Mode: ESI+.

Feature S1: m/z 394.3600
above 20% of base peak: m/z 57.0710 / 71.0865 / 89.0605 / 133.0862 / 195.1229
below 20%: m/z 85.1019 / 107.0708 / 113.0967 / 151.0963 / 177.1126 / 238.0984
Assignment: Fragments with one fitting formula: 113.0967 C7H13O+, 107.0708 C4H11O3+, 89.0605 C4H9O2+, 85.1019 C6H13+, 71.0865 C5H11+. No confident formula. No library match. Eluted at 78.2 min.

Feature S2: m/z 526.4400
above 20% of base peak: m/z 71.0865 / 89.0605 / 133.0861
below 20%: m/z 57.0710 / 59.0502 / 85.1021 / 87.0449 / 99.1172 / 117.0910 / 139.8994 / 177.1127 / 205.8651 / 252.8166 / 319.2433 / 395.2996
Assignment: Fragments with one fitting formula: 89.0605 C4H9O2+, 85.1021 C6H13+, 71.0865 C5H11+, 59.0502 C3H7O+. No confident formula. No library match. Eluted at 78.1 min.

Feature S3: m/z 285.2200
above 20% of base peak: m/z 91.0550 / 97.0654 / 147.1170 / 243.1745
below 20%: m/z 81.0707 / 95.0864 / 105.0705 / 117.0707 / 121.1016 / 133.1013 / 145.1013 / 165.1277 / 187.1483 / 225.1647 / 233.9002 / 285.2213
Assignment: Fragments with one fitting formula: 147.1170 C11H15+, 145.1013 C11H13+, 133.1013 C10H13+, 121.1016 C9H13+, 105.0705 C8H9+, 97.0654 C6H9O+, 95.0864 C7H11+, 91.0550 C7H7+, 81.0707 C6H9+. No confident formula. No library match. Eluted at 78.3 min.

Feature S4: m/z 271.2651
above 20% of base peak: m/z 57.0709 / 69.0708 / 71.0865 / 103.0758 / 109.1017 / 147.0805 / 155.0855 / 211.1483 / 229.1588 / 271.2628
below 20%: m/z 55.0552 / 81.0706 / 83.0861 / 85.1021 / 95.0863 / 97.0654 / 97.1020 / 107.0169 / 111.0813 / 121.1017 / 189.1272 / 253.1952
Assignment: Ion C17H35O2+, likely [M+H]+ of C17H34O2; structure open. Eluted at 78.5 min.
Fragment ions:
  55.0552 C4H7+
  57.0709 C4H9+
  69.0708 C5H9+
  71.0865 C5H11+
  81.0706 C6H9+
  83.0861 C6H11+
  85.1021 C6H13+
  95.0863 C7H11+
  97.0654 C6H9O+
  97.1020 C7H13+
  103.0758 C5H11O2+
  109.1017 C8H13+
  111.0813 C7H11O+
  121.1017 C9H13+
  271.2628 C17H35O2+ (precursor)

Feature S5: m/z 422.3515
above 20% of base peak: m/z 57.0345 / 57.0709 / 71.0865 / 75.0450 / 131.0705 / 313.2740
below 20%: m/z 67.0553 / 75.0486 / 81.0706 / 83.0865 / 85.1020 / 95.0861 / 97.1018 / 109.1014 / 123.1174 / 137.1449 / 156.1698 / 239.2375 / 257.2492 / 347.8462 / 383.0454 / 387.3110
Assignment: Tentatively [3-(2,3-dihydroxypropoxy)-2-hydroxypropyl] hexadecanoate, CCCCCCCCCCCCCCCC(=O)OCC(O)COCC(O)CO or a related isomer (C22H44O6, [M+NH4]+). Eluted at 78.1 min.
Possible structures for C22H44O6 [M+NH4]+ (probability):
  [3-(2,3-dihydroxypropoxy)-2-hydroxypropyl] hexadecanoate, CCCCCCCCCCCCCCCC(=O)OCC(O)COCC(O)CO (42%)
  CC(C)CCCCCCCCCCCCC(=O)OCC(O)COCC(O)CO (5%)
  CCCCCCCCCCCCCCCC(=O)OC(CO)COCC(O)CO (in silico) (5%)
  [2-(2,3-dihydroxypropoxy)-3-hydroxypropyl] hexadecanoate, CCCCCCCCCCCCCCCC(=O)OCC(CO)OCC(O)CO (4%)
  none of these (44%)
Fragment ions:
  57.0345 C3H5O+
  57.0709 C4H9+
  71.0865 C5H11+
  75.0450 C3H7O2+
  81.0706 C6H9+
  83.0865 C6H11+
  85.1020 C6H13+
  95.0861 C7H11+
  97.1018 C7H13+
  109.1014 C8H13+
  123.1174 C9H15+
  131.0705 C6H11O3+
  257.2492 C16H33O2+
  313.2740 C19H37O3+
  387.3110 C22H43O5+

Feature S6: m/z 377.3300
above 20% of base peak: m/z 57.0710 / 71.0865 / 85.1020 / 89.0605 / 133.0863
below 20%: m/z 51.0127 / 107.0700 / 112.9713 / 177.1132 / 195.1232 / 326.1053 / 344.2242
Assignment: Tentatively 2-[2-[2-(2-tridecoxyethoxy)ethoxy]ethoxy]ethanol, CCCCCCCCCCCCCOCCOCCOCCOCCO or a related isomer (C21H44O5, [M+H]+). Eluted at 77.9 min.
Possible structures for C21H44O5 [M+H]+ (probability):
  2-[2-[2-(2-tridecoxyethoxy)ethoxy]ethoxy]ethanol, CCCCCCCCCCCCCOCCOCCOCCOCCO (58%)
  none of these (42%)
Fragment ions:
  57.0710 C4H9+
  71.0865 C5H11+
  85.1020 C6H13+
  107.0700 C4H11O3+
  195.1232 C8H19O5+

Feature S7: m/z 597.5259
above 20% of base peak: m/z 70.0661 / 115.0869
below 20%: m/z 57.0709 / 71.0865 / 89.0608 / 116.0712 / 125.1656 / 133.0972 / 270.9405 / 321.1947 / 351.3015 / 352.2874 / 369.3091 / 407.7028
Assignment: Tentatively 5-amino-2-(9-undecanoyloxynonadecanoylamino)pentanoic acid, CCCCCCCCCCC(=O)OC(CCCCCCCCCC)CCCCCCCC(=O)NC(CCCN)C(=O)O or a related isomer (C35H68N2O5, [M+H]+). Eluted at 78.0 min.
Fragment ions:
  70.0661 C4H8N+
  71.0865 C5H11+
  115.0869 C5H11N2O+
  116.0712 C5H10NO2+
  133.0972 C5H13N2O2+
  351.3015 C21H39N2O2+
  352.2874 C21H38NO3+

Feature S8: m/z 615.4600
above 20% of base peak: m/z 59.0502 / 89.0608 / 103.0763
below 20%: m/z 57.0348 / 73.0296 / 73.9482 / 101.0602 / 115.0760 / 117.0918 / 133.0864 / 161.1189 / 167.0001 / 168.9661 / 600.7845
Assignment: Fragments with one fitting formula: 133.0864 C6H13O3+, 117.0918 C6H13O2+, 115.0760 C6H11O2+, 103.0763 C5H11O2+, 101.0602 C5H9O2+, 89.0608 C4H9O2+, 59.0502 C3H7O+. Tentative formulas, best first: C33H63N2O8+, score 0.23. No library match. Eluted at 78.0 min.

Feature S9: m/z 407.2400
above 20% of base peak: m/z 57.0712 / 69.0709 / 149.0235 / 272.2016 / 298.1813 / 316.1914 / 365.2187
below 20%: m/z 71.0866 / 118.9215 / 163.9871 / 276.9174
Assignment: Fragments with one fitting formula: 71.0866 C5H11+, 69.0709 C5H9+. No confident formula. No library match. Eluted at 78.1 min.

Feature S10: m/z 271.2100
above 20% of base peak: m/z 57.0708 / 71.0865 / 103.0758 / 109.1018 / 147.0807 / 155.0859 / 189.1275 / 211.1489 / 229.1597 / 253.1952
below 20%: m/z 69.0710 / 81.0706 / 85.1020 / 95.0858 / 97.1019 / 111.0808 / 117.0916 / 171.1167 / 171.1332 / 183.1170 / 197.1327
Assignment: Ion formula probably C19H27O+. Eluted at 78.5 min.
Fragment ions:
  57.0708 C4H9+
  69.0710 C5H9+
  71.0865 C5H11+
  81.0706 C6H9+
  85.1020 C6H13+
  95.0858 C7H11+
  97.1019 C7H13+
  109.1018 C8H13+
  111.0808 C7H11O+
  147.0807 C10H11O+
  155.0859 C12H11+
  171.1167 C13H15+
  183.1170 C14H15+
  189.1275 C13H17O+
  197.1327 C15H17+
  211.1489 C16H19+
  229.1597 C16H21O+
  253.1952 C19H25+

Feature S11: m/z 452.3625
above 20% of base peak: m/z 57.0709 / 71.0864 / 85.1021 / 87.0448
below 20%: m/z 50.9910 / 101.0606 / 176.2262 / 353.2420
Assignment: Fragments with one fitting formula: 101.0606 C5H9O2+, 87.0448 C4H7O2+, 85.1021 C6H13+, 71.0864 C5H11+, 57.0709 C4H9+. No confident formula. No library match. Eluted at 78.3 min.

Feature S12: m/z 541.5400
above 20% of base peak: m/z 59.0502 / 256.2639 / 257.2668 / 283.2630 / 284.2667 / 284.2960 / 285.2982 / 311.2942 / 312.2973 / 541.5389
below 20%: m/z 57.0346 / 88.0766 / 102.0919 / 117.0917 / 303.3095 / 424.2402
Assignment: Ion formula probably C34H70NO3+. The selected precursor is its M+1 isotope peak. Eluted at 78.6 min.

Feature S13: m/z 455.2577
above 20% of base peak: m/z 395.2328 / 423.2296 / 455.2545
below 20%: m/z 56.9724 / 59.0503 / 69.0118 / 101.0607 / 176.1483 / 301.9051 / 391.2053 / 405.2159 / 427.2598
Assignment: Ion formula probably C26H35N2O5+. Eluted at 77.9 min.
Fragment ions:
  59.0503 C3H7O+
  101.0607 C5H9O2+
  395.2328 C24H31N2O3+
  423.2296 C25H31N2O4+
  427.2598 C25H35N2O4+
  455.2545 C26H35N2O5+ (precursor)

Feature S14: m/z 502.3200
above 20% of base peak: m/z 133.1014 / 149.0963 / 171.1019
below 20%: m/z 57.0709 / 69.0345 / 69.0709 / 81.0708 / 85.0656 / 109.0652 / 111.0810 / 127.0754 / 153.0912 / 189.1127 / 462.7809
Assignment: [M+NH4]+ of C29H40O6, probably CCCc1ccc(C2OC(C(O)CO)C3OC(c4ccc(CCC)cc4)OC(CCC)C3O2)cc1. Eluted at 78.1 min.
Possible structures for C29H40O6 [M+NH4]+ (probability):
  CCCc1ccc(C2OC(C(O)CO)C3OC(c4ccc(CCC)cc4)OC(CCC)C3O2)cc1 (79%)
  none of these (21%)
Fragment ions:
  57.0709 C4H9+
  69.0709 C5H9+
  85.0656 C5H9O+
  109.0652 C7H9O+
  111.0810 C7H11O+
  127.0754 C7H11O2+
  133.1014 C10H13+
  149.0963 C10H13O+
  153.0912 C9H13O2+
  171.1019 C9H15O3+
  189.1127 C9H17O4+

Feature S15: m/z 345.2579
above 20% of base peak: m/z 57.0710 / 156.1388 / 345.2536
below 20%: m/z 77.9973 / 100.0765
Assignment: Fragments with one fitting formula: 156.1388 C9H18NO+, 100.0765 C5H10NO+. No confident formula. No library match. Eluted at 78.6 min.

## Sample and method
Organism or sample type: Streptomyces coelicolor
Acquired on: Diones UltiMate 3000
Study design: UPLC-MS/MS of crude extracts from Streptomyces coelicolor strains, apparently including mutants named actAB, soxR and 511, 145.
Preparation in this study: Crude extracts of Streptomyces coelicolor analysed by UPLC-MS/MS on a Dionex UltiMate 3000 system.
Data set: Streptomyces data August 2019
